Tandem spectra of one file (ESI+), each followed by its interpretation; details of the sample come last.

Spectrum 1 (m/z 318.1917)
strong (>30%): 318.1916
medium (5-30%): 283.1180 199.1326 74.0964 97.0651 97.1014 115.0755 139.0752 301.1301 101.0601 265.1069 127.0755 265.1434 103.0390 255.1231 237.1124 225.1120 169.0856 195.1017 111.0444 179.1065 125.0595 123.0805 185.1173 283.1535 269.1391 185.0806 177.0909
Ion formula C15H28NO6+; adduct and structure open. A better scan would help confirm this. Eluted at 3.4 min.
Assigned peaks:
  m/z 97.0651 C6H9O+
  m/z 97.1014 C7H13+
  m/z 101.0601 C5H9O2+
  m/z 103.0390 C4H7O3+
  m/z 111.0444 C6H7O2+
  m/z 115.0755 C6H11O2+
  m/z 123.0805 C8H11O+
  m/z 125.0595 C7H9O2+
  m/z 127.0755 C7H11O2+
  m/z 139.0752 C8H11O2+
  m/z 169.0856 C9H13O3+
  m/z 185.0806 C9H13O4+
  m/z 185.1173 C10H17O3+
  m/z 199.1326 C11H19O3+
  m/z 225.1120 C12H17O4+
  m/z 237.1124 C13H17O4+
  m/z 255.1231 C13H19O5+
  m/z 265.1434 C15H21O4+
  m/z 269.1391 C14H21O5+
  m/z 283.1535 C15H23O5+
  m/z 318.1916 precursor

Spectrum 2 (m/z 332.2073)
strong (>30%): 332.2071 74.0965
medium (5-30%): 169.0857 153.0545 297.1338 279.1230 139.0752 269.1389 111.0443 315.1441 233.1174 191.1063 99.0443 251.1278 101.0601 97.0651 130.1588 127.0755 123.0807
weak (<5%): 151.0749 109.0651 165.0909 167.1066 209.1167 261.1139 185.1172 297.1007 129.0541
Best ion formula, uncertain: C16H30NO6+. A better scan would help confirm this. Eluted at 3.4 min.
Assigned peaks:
  m/z 97.0651 C6H9O+
  m/z 99.0443 C5H7O2+
  m/z 101.0601 C5H9O2+
  m/z 109.0651 C7H9O+
  m/z 111.0443 C6H7O2+
  m/z 123.0807 C8H11O+
  m/z 127.0755 C7H11O2+
  m/z 129.0541 C6H9O3+
  m/z 139.0752 C8H11O2+
  m/z 151.0749 C9H11O2+
  m/z 153.0545 C8H9O3+
  m/z 165.0909 C10H13O2+
  m/z 167.1066 C10H15O2+
  m/z 169.0857 C9H13O3+
  m/z 185.1172 C10H17O3+
  m/z 233.1174 C14H17O3+
  m/z 251.1278 C14H19O4+
  m/z 269.1389 C14H21O5+
  m/z 332.2071 precursor

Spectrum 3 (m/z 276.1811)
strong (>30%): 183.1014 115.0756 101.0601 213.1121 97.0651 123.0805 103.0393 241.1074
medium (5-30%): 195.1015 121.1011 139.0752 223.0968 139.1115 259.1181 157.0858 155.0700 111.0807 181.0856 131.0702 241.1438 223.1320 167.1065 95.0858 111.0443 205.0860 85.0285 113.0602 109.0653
C13H26NO5+; most likely C13H22O5 as [M+NH4]+. No structure assigned. Eluted at 3.4 min.
Assigned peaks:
  m/z 85.0285 C4H5O2+
  m/z 95.0858 C7H11+
  m/z 97.0651 C6H9O+
  m/z 101.0601 C5H9O2+
  m/z 103.0393 C4H7O3+
  m/z 109.0653 C7H9O+
  m/z 111.0443 C6H7O2+
  m/z 111.0807 C7H11O+
  m/z 113.0602 C6H9O2+
  m/z 115.0756 C6H11O2+
  m/z 121.1011 C9H13+
  m/z 123.0805 C8H11O+
  m/z 131.0702 C6H11O3+
  m/z 139.0752 C8H11O2+
  m/z 139.1115 C9H15O+
  m/z 157.0858 C8H13O3+
  m/z 167.1065 C10H15O2+
  m/z 181.0856 C10H13O3+
  m/z 183.1014 C10H15O3+
  m/z 195.1015 C11H15O3+
  m/z 213.1121 C11H17O4+
  m/z 223.1320 C13H19O3+
  m/z 241.1438 C13H21O4+

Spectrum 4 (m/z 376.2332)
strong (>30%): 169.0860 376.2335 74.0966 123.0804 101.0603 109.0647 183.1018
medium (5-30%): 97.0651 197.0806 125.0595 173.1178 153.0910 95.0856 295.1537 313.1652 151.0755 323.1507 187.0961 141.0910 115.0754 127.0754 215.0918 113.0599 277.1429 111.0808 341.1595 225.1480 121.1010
Best ion formula, uncertain: C18H34NO7+. A better scan would help confirm this. Eluted at 3.5 min.
Assigned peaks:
  m/z 95.0856 C7H11+
  m/z 97.0651 C6H9O+
  m/z 101.0603 C5H9O2+
  m/z 109.0647 C7H9O+
  m/z 111.0808 C7H11O+
  m/z 113.0599 C6H9O2+
  m/z 115.0754 C6H11O2+
  m/z 121.1010 C9H13+
  m/z 123.0804 C8H11O+
  m/z 125.0595 C7H9O2+
  m/z 127.0754 C7H11O2+
  m/z 141.0910 C8H13O2+
  m/z 151.0755 C9H11O2+
  m/z 153.0910 C9H13O2+
  m/z 169.0860 C9H13O3+
  m/z 173.1178 C9H17O3+
  m/z 183.1018 C10H15O3+
  m/z 187.0961 C9H15O4+
  m/z 197.0806 C10H13O4+
  m/z 215.0918 C10H15O5+
  m/z 225.1480 C13H21O3+
  m/z 277.1429 C16H21O4+
  m/z 295.1537 C16H23O5+
  m/z 313.1652 C16H25O6+
  m/z 376.2335 precursor

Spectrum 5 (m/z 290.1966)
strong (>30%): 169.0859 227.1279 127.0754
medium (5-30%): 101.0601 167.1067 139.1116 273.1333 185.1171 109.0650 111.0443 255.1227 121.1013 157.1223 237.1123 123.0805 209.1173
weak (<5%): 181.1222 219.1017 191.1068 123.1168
Best ion formula, uncertain: C14H28NO5+. Eluted at 3.5 min.
Assigned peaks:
  m/z 101.0601 C5H9O2+
  m/z 109.0650 C7H9O+
  m/z 111.0443 C6H7O2+
  m/z 121.1013 C9H13+
  m/z 123.0805 C8H11O+
  m/z 127.0754 C7H11O2+
  m/z 139.1116 C9H15O+
  m/z 157.1223 C9H17O2+
  m/z 185.1171 C10H17O3+
  m/z 209.1173 C12H17O3+
  m/z 227.1279 C12H19O4+

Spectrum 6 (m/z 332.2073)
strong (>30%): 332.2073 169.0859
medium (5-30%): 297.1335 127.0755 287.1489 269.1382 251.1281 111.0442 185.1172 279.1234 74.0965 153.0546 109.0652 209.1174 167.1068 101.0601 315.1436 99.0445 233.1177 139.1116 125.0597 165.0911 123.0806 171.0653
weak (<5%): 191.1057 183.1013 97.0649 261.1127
Best ion formula, uncertain: C16H30NO6+. A better scan would help confirm this. Eluted at 3.5 min.
Assigned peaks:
  m/z 97.0649 C6H9O+
  m/z 99.0445 C5H7O2+
  m/z 101.0601 C5H9O2+
  m/z 109.0652 C7H9O+
  m/z 111.0442 C6H7O2+
  m/z 123.0806 C8H11O+
  m/z 125.0597 C7H9O2+
  m/z 127.0755 C7H11O2+
  m/z 139.1116 C9H15O+
  m/z 153.0546 C8H9O3+
  m/z 165.0911 C10H13O2+
  m/z 167.1068 C10H15O2+
  m/z 169.0859 C9H13O3+
  m/z 171.0653 C8H11O4+
  m/z 183.1013 C10H15O3+
  m/z 185.1172 C10H17O3+
  m/z 233.1177 C14H17O3+
  m/z 251.1281 C14H19O4+
  m/z 269.1382 C14H21O5+
  m/z 287.1489 C14H23O6+
  m/z 332.2073 precursor

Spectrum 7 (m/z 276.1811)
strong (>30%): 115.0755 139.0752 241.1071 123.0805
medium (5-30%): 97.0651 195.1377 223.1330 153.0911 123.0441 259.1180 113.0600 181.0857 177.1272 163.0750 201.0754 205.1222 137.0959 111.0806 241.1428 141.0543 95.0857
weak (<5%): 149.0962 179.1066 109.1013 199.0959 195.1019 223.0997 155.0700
C13H26NO5+; most likely C13H22O5 as [M+NH4]+. No structure assigned. Eluted at 3.6 min.
Assigned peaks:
  m/z 95.0857 C7H11+
  m/z 97.0651 C6H9O+
  m/z 109.1013 C8H13+
  m/z 111.0806 C7H11O+
  m/z 113.0600 C6H9O2+
  m/z 115.0755 C6H11O2+
  m/z 123.0441 C7H7O2+
  m/z 123.0805 C8H11O+
  m/z 137.0959 C9H13O+
  m/z 139.0752 C8H11O2+
  m/z 141.0543 C7H9O3+
  m/z 149.0962 C10H13O+
  m/z 163.0750 C10H11O2+
  m/z 177.1272 C12H17O+
  m/z 179.1066 C11H15O2+
  m/z 181.0857 C10H13O3+
  m/z 195.1019 C11H15O3+
  m/z 195.1377 C12H19O2+
  m/z 199.0959 C10H15O4+
  m/z 205.1222 C13H17O2+
  m/z 223.1330 C13H19O3+
  m/z 241.1428 C13H21O4+

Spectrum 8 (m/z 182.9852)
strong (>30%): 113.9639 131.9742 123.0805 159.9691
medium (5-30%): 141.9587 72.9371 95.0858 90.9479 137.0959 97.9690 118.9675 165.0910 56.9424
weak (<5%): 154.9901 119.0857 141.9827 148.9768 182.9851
Reads as inorganic or metal-containing ion. Eluted at 3.6 min.

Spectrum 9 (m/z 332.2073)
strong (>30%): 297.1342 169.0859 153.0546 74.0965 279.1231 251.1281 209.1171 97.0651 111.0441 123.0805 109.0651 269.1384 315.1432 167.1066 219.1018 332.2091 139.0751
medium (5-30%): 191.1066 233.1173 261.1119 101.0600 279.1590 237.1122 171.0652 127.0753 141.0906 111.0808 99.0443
Low-mass fragments fit 74.0965 C4H12N+. Eluted at 3.6 min.

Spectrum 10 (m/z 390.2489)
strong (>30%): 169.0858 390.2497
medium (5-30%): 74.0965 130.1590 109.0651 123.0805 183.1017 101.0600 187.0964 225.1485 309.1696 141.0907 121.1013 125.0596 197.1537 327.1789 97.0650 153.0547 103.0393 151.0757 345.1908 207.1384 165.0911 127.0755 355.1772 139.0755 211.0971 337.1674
Best ion formula, uncertain: C19H36NO7+. Eluted at 3.6 min.
Assigned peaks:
  m/z 97.0650 C6H9O+
  m/z 101.0600 C5H9O2+
  m/z 103.0393 C4H7O3+
  m/z 109.0651 C7H9O+
  m/z 121.1013 C9H13+
  m/z 123.0805 C8H11O+
  m/z 125.0596 C7H9O2+
  m/z 127.0755 C7H11O2+
  m/z 139.0755 C8H11O2+
  m/z 141.0907 C8H13O2+
  m/z 151.0757 C9H11O2+
  m/z 153.0547 C8H9O3+
  m/z 165.0911 C10H13O2+
  m/z 169.0858 C9H13O3+
  m/z 183.1017 C10H15O3+
  m/z 187.0964 C9H15O4+
  m/z 197.1537 C12H21O2+
  m/z 207.1384 C13H19O2+
  m/z 211.0971 C11H15O4+
  m/z 225.1485 C13H21O3+
  m/z 309.1696 C17H25O5+
  m/z 327.1789 C17H27O6+
  m/z 345.1908 C17H29O7+
  m/z 390.2497 precursor

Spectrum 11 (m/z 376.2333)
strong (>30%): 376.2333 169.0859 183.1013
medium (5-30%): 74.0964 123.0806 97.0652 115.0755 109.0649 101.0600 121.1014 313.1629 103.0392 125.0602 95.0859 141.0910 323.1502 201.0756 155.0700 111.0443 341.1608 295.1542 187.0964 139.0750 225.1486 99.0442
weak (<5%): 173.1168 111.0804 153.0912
Best ion formula, uncertain: C18H34NO7+. Eluted at 3.7 min.
Assigned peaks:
  m/z 95.0859 C7H11+
  m/z 97.0652 C6H9O+
  m/z 99.0442 C5H7O2+
  m/z 101.0600 C5H9O2+
  m/z 103.0392 C4H7O3+
  m/z 109.0649 C7H9O+
  m/z 111.0443 C6H7O2+
  m/z 111.0804 C7H11O+
  m/z 115.0755 C6H11O2+
  m/z 121.1014 C9H13+
  m/z 123.0806 C8H11O+
  m/z 125.0602 C7H9O2+
  m/z 139.0750 C8H11O2+
  m/z 141.0910 C8H13O2+
  m/z 153.0912 C9H13O2+
  m/z 155.0700 C8H11O3+
  m/z 169.0859 C9H13O3+
  m/z 173.1168 C9H17O3+
  m/z 183.1013 C10H15O3+
  m/z 187.0964 C9H15O4+
  m/z 201.0756 C9H13O5+
  m/z 225.1486 C13H21O3+
  m/z 295.1542 C16H23O5+
  m/z 313.1629 C16H25O6+
  m/z 376.2333 precursor

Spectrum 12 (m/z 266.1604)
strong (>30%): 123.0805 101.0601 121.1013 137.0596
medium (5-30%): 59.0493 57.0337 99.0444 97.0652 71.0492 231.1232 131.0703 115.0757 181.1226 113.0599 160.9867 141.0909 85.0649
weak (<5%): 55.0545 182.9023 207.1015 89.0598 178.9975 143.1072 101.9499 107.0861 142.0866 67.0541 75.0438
C11H24NO6+; most likely C11H20O6 as [M+NH4]+. No structure assigned. Eluted at 3.8 min.
Assigned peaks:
  m/z 55.0545 C4H7+
  m/z 57.0337 C3H5O+
  m/z 59.0493 C3H7O+
  m/z 71.0492 C4H7O+
  m/z 85.0649 C5H9O+
  m/z 89.0598 C4H9O2+
  m/z 97.0652 C6H9O+
  m/z 99.0444 C5H7O2+
  m/z 101.0601 C5H9O2+
  m/z 113.0599 C6H9O2+
  m/z 115.0757 C6H11O2+
  m/z 121.1013 C9H13+
  m/z 123.0805 C8H11O+
  m/z 131.0703 C6H11O3+
  m/z 137.0596 C8H9O2+
  m/z 141.0909 C8H13O2+
  m/z 143.1072 C8H15O2+
  m/z 231.1232 C11H19O5+

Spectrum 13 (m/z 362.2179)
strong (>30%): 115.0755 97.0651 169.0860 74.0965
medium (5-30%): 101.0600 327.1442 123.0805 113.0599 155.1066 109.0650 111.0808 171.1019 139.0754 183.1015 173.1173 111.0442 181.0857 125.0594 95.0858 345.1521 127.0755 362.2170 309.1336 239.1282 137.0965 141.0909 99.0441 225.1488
Best ion formula, uncertain: C17H32NO7+. Eluted at 3.8 min.
Assigned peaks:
  m/z 74.0965 C4H12N+
  m/z 95.0858 C7H11+
  m/z 97.0651 C6H9O+
  m/z 99.0441 C5H7O2+
  m/z 101.0600 C5H9O2+
  m/z 109.0650 C7H9O+
  m/z 111.0442 C6H7O2+
  m/z 111.0808 C7H11O+
  m/z 113.0599 C6H9O2+
  m/z 115.0755 C6H11O2+
  m/z 123.0805 C8H11O+
  m/z 125.0594 C7H9O2+
  m/z 127.0755 C7H11O2+
  m/z 137.0965 C9H13O+
  m/z 139.0754 C8H11O2+
  m/z 141.0909 C8H13O2+
  m/z 155.1066 C9H15O2+
  m/z 169.0860 C9H13O3+
  m/z 171.1019 C9H15O3+
  m/z 173.1173 C9H17O3+
  m/z 181.0857 C10H13O3+
  m/z 183.1015 C10H15O3+
  m/z 225.1488 C13H21O3+
  m/z 362.2170 precursor

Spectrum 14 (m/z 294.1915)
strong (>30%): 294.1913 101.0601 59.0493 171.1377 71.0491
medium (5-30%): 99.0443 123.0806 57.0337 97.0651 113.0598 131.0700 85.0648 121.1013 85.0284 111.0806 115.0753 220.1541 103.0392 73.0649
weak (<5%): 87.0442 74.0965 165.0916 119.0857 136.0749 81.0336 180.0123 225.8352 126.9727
Best ion formula, uncertain: C13H28NO6+. Eluted at 4.0 min.
Assigned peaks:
  m/z 57.0337 C3H5O+
  m/z 59.0493 C3H7O+
  m/z 71.0491 C4H7O+
  m/z 73.0649 C4H9O+
  m/z 81.0336 C5H5O+
  m/z 85.0284 C4H5O2+
  m/z 85.0648 C5H9O+
  m/z 87.0442 C4H7O2+
  m/z 97.0651 C6H9O+
  m/z 99.0443 C5H7O2+
  m/z 101.0601 C5H9O2+
  m/z 103.0392 C4H7O3+
  m/z 111.0806 C7H11O+
  m/z 113.0598 C6H9O2+
  m/z 115.0753 C6H11O2+
  m/z 119.0857 C9H11+
  m/z 121.1013 C9H13+
  m/z 123.0806 C8H11O+
  m/z 131.0700 C6H11O3+
  m/z 165.0916 C10H13O2+
  m/z 171.1377 C10H19O2+
  m/z 220.1541 C10H22NO4+
  m/z 294.1913 precursor
Structure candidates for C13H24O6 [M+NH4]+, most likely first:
  C(COCCOCC1CO1)COCCOCC1CO1 (in silico), p=0.11
  none of these, p=0.89

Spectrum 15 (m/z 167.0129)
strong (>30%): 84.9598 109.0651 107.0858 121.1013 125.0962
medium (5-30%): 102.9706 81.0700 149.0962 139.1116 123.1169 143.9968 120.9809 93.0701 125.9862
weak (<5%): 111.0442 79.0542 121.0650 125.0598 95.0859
Likely calcium adduct ion: CaC5H7N2O2+. A better scan would help confirm this. Eluted at 4.1 min.

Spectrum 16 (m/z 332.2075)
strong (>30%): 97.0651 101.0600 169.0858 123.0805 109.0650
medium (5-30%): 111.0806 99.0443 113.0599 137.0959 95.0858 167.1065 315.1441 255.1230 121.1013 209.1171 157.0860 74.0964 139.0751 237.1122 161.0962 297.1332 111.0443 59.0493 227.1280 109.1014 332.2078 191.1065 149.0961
Best ion formula, uncertain: C16H30NO6+. A better scan would help confirm this. Eluted at 4.6 min.
Assigned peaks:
  m/z 59.0493 C3H7O+
  m/z 95.0858 C7H11+
  m/z 97.0651 C6H9O+
  m/z 99.0443 C5H7O2+
  m/z 101.0600 C5H9O2+
  m/z 109.0650 C7H9O+
  m/z 109.1014 C8H13+
  m/z 111.0443 C6H7O2+
  m/z 111.0806 C7H11O+
  m/z 113.0599 C6H9O2+
  m/z 121.1013 C9H13+
  m/z 123.0805 C8H11O+
  m/z 137.0959 C9H13O+
  m/z 139.0751 C8H11O2+
  m/z 149.0961 C10H13O+
  m/z 157.0860 C8H13O3+
  m/z 161.0962 C11H13O+
  m/z 167.1065 C10H15O2+
  m/z 169.0858 C9H13O3+
  m/z 227.1280 C12H19O4+
  m/z 237.1122 C13H17O4+
  m/z 255.1230 C13H19O5+
  m/z 332.2078 precursor

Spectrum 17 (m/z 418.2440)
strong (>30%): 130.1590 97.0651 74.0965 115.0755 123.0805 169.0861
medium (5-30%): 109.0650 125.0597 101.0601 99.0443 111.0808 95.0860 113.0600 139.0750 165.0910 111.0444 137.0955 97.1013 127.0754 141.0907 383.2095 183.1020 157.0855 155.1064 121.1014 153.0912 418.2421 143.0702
Best ion formula, uncertain: C20H36NO8+. Eluted at 4.6 min.
Assigned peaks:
  m/z 95.0860 C7H11+
  m/z 97.0651 C6H9O+
  m/z 97.1013 C7H13+
  m/z 99.0443 C5H7O2+
  m/z 101.0601 C5H9O2+
  m/z 109.0650 C7H9O+
  m/z 111.0444 C6H7O2+
  m/z 111.0808 C7H11O+
  m/z 113.0600 C6H9O2+
  m/z 115.0755 C6H11O2+
  m/z 121.1014 C9H13+
  m/z 123.0805 C8H11O+
  m/z 125.0597 C7H9O2+
  m/z 127.0754 C7H11O2+
  m/z 137.0955 C9H13O+
  m/z 139.0750 C8H11O2+
  m/z 141.0907 C8H13O2+
  m/z 143.0702 C7H11O3+
  m/z 153.0912 C9H13O2+
  m/z 155.1064 C9H15O2+
  m/z 157.0855 C8H13O3+
  m/z 165.0910 C10H13O2+
  m/z 169.0861 C9H13O3+
  m/z 183.1020 C10H15O3+
  m/z 383.2095 C20H31O7+
  m/z 418.2421 precursor

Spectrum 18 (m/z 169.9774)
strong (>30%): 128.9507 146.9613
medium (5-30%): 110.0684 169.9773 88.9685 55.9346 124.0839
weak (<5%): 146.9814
Reads as inorganic or metal-containing ion. Eluted at 4.6 min.

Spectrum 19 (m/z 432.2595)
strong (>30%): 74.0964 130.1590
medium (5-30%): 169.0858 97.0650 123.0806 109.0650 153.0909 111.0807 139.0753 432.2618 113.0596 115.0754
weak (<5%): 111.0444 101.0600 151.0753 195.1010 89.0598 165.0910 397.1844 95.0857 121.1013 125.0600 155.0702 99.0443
Best ion formula, uncertain: C21H38NO8+. Eluted at 4.6 min.
Assigned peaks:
  m/z 97.0650 C6H9O+
  m/z 101.0600 C5H9O2+
  m/z 109.0650 C7H9O+
  m/z 111.0444 C6H7O2+
  m/z 111.0807 C7H11O+
  m/z 113.0596 C6H9O2+
  m/z 115.0754 C6H11O2+
  m/z 123.0806 C8H11O+
  m/z 139.0753 C8H11O2+
  m/z 151.0753 C9H11O2+
  m/z 153.0909 C9H13O2+
  m/z 169.0858 C9H13O3+
  m/z 432.2618 precursor

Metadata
Study organism: Cyanobacteria
Mass spectrometer: Q Exactive
Preparation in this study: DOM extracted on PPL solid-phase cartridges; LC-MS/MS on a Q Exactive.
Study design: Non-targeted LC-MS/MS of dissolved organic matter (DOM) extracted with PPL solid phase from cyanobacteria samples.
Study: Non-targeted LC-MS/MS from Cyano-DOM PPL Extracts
